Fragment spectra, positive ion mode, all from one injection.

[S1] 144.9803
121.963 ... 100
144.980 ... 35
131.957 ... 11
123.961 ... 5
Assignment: Reads as inorganic or metal-containing ion. A better scan would help confirm this. Estimated probability 0.77. Retention 878 s.

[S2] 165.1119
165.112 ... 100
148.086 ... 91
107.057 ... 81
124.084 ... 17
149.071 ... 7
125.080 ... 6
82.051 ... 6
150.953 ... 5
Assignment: Composition C8H13N4+; not identified further. A better scan would help confirm this. Retention 879 s.

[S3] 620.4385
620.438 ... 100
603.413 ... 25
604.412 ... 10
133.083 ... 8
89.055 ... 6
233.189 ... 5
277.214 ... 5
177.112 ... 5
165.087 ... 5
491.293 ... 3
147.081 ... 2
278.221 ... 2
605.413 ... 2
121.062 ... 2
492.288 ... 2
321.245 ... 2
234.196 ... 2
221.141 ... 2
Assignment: Tentatively Igepal CA, CC(C)(C)CC(C)(C)c1ccc(OCCOCCOCCOCCOCCOCCOCCOCCOCCO)cc1 (C32H58O10, [M+NH4]+). Likely class: Benzene and substituted derivatives. Estimated probability 0.58. Retention 880 s.
Chance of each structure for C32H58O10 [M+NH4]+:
Igepal CA, CC(C)(C)CC(C)(C)c1ccc(OCCOCCOCCOCCOCCOCCOCCOCCOCCO)cc1: 0.58
CCCCCCCCc1ccc(OCCOCCOCCOCCOCCOCCOCCOCCOCCO)cc1: 0.13
not listed: 0.29

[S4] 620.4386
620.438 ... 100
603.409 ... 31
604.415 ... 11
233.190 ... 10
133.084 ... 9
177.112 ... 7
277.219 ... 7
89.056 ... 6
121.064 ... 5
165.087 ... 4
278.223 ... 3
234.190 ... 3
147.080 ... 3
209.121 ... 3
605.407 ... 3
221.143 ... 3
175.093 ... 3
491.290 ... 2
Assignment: Fragments: 603.409 C32H59O10+, 147.080 C10H11O+. Tentatively Igepal CA, CC(C)(C)CC(C)(C)c1ccc(OCCOCCOCCOCCOCCOCCOCCOCCOCCO)cc1 (C32H58O10, [M+NH4]+). Likely class: Benzene and substituted derivatives. Estimated probability 0.57. Retention 881 s.
Chance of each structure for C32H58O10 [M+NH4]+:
Igepal CA, CC(C)(C)CC(C)(C)c1ccc(OCCOCCOCCOCCOCCOCCOCCOCCOCCO)cc1: 0.57
CCCCCCCCc1ccc(OCCOCCOCCOCCOCCOCCOCCOCCOCCO)cc1: 0.13
not listed: 0.30

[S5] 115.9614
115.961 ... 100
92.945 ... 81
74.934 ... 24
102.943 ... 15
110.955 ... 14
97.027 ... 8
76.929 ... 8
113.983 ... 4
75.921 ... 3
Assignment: Reads as inorganic or metal-containing ion. Estimated probability 0.80. Retention 881 s.

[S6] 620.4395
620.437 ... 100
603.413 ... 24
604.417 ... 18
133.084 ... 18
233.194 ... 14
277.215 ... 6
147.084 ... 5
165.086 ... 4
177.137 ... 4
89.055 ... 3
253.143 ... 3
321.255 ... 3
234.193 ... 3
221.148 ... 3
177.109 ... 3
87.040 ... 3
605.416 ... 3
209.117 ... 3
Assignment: Main product ions: 603.413 C32H59O10+, 321.255 C24H33+, 253.143 C14H21O4+, 209.117 C12H17O3+. Tentatively Igepal CA, CC(C)(C)CC(C)(C)c1ccc(OCCOCCOCCOCCOCCOCCOCCOCCOCCO)cc1 (C32H58O10, [M+NH4]+). Estimated probability 0.54. Retention 882 s.
Chance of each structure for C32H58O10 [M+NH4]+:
Igepal CA, CC(C)(C)CC(C)(C)c1ccc(OCCOCCOCCOCCOCCOCCOCCOCCOCCO)cc1: 0.54
CCCCCCCCc1ccc(OCCOCCOCCOCCOCCOCCOCCOCCOCCO)cc1: 0.13
not listed: 0.33

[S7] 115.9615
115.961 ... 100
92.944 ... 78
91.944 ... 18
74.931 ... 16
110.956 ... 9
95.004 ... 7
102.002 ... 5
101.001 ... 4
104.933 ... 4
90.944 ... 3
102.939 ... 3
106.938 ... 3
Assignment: Reads as inorganic or metal-containing ion. Estimated probability 0.80. Retention 882 s.

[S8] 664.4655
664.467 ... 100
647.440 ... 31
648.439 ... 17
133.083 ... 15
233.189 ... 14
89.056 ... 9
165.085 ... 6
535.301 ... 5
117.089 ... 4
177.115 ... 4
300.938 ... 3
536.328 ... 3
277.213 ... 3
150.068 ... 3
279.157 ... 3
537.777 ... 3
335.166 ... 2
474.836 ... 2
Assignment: Likely formula C34H62O11 ([M+NH4]+, ion C34H66NO11+). A better scan would help confirm this. Estimated probability 0.76. Retention 882 s.
Chance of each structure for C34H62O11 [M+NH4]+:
CCCCCCCCc1ccc(OCCOCCOCCOCCOCCOCCOCCOCCOCCOCCO)cc1: 0.28
Oxtoxynol-10, CC(C)(C)CC(C)(C)c1ccc(OCCOCCOCCOCCOCCOCCOCCOCCOCCOCCO)cc1: 0.04
CC(C)CCCCCc1ccc(OCCOCCOCCOCCOCCOCCOCCOCCOCCOCCO)cc1: 0.04
not listed: 0.64

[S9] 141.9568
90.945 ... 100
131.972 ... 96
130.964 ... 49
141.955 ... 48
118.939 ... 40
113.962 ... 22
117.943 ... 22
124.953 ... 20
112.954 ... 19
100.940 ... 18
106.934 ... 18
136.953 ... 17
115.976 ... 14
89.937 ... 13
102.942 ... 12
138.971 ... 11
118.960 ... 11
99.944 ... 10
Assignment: Reads as inorganic or metal-containing ion. Estimated probability 0.80. Retention 885 s.

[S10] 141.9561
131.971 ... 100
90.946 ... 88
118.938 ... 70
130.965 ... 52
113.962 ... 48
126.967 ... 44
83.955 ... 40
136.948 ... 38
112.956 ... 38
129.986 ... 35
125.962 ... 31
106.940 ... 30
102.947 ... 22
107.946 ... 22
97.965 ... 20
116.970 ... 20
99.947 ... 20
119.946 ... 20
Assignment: Reads as inorganic or metal-containing ion. Estimated probability 0.80. Retention 886 s.

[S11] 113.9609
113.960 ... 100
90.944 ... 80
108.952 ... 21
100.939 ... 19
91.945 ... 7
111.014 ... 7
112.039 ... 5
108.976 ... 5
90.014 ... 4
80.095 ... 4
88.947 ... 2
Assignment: Reads as inorganic or metal-containing ion. Estimated probability 0.80. Retention 888 s.

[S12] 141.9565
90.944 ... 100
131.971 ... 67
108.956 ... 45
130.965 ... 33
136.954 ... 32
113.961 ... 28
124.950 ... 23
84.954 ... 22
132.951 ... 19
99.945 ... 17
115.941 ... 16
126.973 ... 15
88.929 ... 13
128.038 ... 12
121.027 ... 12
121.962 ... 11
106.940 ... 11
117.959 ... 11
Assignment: Reads as inorganic or metal-containing ion. A better scan would help confirm this. Estimated probability 0.78. Retention 888 s.

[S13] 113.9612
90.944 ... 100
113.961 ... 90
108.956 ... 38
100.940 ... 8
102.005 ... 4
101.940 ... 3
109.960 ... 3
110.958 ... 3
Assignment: Reads as inorganic or metal-containing ion. Estimated probability 0.80. Retention 889 s.

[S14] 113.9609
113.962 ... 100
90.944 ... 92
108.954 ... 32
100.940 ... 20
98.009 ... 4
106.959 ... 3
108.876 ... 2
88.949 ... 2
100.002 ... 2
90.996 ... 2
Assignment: Reads as inorganic or metal-containing ion. Estimated probability 0.80. Retention 890 s.

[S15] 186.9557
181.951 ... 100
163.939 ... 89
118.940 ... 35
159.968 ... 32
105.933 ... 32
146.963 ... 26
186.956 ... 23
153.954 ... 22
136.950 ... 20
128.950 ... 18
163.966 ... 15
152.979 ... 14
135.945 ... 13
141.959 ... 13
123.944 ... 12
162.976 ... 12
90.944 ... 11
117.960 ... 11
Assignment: Reads as inorganic or metal-containing ion. Estimated probability 0.80. Retention 890 s.

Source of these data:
Acquired on: maXis 4G
Sample: run type: blank
Data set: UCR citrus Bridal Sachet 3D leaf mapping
Keywords: citrus, orange, HLB, greening, leaf
Accession: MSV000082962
